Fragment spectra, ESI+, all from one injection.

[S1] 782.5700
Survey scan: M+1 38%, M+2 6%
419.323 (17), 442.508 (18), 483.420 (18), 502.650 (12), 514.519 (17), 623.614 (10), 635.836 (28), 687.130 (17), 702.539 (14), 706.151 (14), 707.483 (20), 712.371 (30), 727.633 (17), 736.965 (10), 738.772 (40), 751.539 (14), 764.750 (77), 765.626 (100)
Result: Tentative composition C44H81NO8P+. This scan alone may not settle the call. Some main peaks are unassigned, so the spectrum may be mixed. RT = 5413 s Energy setting: 35.

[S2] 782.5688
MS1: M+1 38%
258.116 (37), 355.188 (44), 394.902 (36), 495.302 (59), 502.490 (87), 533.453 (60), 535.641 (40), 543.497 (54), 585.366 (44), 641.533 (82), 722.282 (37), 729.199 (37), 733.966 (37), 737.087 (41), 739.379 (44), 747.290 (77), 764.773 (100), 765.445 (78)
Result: Tentative composition C44H81NO8P+. Some main peaks are unassigned, so the spectrum may be mixed. RT = 5416 s Energy setting: 35.

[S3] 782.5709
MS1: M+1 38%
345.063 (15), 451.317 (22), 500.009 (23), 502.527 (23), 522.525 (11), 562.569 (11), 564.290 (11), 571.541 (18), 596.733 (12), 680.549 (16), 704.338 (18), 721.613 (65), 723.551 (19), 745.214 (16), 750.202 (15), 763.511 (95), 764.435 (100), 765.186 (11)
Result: Tentative composition C44H81NO8P+. This scan alone may not settle the call. Some main peaks are unassigned, so the spectrum may be mixed. RT = 5444 s Energy setting: 35.

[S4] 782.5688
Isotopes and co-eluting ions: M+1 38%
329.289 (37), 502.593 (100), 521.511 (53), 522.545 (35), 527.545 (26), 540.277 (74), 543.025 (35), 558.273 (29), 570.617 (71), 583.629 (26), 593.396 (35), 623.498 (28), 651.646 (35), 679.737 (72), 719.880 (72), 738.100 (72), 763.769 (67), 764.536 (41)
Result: Tentative composition C44H81NO8P+. Some main peaks are unassigned, so the spectrum may be mixed. RT = 5415 s Energy setting: 35.

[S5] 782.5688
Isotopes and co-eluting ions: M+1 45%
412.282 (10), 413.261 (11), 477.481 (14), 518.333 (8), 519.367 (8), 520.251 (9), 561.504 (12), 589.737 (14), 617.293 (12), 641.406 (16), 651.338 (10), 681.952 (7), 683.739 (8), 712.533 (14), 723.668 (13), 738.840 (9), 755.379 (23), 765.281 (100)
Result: Tentative composition C44H81NO8P+. Some main peaks are unassigned, so the spectrum may be mixed. RT = 5439 s Energy setting: 35.

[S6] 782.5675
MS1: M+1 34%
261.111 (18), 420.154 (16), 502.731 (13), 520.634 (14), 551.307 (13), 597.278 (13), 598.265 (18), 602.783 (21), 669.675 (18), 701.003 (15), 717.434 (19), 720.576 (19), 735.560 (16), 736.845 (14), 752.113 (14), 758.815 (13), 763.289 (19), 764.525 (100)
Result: Tentative composition C44H81NO8P+. This scan alone may not settle the call. Some main peaks are unassigned, so the spectrum may be mixed. RT = 5418 s Energy setting: 35.

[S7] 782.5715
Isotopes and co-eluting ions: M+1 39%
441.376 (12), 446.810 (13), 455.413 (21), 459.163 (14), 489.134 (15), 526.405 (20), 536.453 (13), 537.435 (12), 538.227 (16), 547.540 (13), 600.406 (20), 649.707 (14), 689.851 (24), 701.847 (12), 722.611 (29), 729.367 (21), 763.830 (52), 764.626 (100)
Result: Tentative composition C44H81NO8P+. This scan alone may not settle the call. Some main peaks are unassigned, so the spectrum may be mixed. RT = 5447 s Energy setting: 35.

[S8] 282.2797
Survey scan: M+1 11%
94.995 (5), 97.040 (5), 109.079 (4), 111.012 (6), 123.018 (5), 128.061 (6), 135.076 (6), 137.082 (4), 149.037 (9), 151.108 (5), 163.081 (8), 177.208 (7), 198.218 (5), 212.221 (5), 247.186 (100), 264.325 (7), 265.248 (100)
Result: No formula scored well. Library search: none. RT = 5404 s Energy setting: 35.

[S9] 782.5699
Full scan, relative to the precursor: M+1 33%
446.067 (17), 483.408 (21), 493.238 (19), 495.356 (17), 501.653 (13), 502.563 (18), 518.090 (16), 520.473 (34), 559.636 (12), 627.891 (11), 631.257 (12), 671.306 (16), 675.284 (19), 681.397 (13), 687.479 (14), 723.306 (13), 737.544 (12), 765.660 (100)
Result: Tentative composition C44H81NO8P+. Some main peaks are unassigned, so the spectrum may be mixed. RT = 5411 s Energy setting: 35.

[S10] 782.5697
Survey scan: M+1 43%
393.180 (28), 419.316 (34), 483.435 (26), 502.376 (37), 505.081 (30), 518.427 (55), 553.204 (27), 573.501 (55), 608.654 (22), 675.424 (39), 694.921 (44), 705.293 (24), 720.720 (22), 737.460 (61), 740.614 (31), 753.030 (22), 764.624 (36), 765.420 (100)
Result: Tentative composition C44H81NO8P+. Some main peaks are unassigned, so the spectrum may be mixed. RT = 5442 s Energy setting: 35.

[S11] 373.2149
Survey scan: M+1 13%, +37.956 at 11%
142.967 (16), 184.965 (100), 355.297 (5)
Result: Formula candidates: C18H33N2O4S+, score 0.45. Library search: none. RT = 5379 s Energy setting: 35.

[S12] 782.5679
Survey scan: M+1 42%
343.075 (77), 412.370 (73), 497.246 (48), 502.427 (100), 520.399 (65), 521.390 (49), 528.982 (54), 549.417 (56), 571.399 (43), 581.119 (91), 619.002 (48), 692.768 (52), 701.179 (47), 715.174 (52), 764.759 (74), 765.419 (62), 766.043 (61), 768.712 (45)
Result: Tentative composition C44H81NO8P+. This scan alone may not settle the call. Some main peaks are unassigned, so the spectrum may be mixed. RT = 5437 s Energy setting: 35.

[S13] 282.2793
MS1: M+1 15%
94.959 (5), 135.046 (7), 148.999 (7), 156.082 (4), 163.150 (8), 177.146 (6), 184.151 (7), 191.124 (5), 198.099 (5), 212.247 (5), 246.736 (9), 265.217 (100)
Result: Tentative composition C18H36NO+. This scan alone may not settle the call. Some main peaks are unassigned, so the spectrum may be mixed. RT = 5440 s Energy setting: 35.

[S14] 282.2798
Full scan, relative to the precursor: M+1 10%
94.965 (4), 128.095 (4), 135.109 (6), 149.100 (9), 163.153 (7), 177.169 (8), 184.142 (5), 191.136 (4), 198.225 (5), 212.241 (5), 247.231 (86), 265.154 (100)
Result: Tentative composition C18H36NO+. This scan alone may not settle the call. Some main peaks are unassigned, so the spectrum may be mixed. RT = 5363 s Energy setting: 35.

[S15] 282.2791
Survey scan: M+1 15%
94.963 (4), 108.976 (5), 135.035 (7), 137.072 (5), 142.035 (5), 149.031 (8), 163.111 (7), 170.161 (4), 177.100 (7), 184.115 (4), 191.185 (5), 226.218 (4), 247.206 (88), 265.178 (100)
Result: Tentative composition C18H36NO+. Some main peaks are unassigned, so the spectrum may be mixed. RT = 5437 s Energy setting: 35.

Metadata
Listed for the study as a whole: Petroselinum crispum, blank sample
Mass spectrometer: LTQ-FT (Thermo Fisher Scientific)
Run details: organism: Petroselinum crispum; treatment: cultivation shelf grown, 15N labeled; tissue: root; cultivar: Paramount
Dataset: LC-MS analysis of parsley
Repository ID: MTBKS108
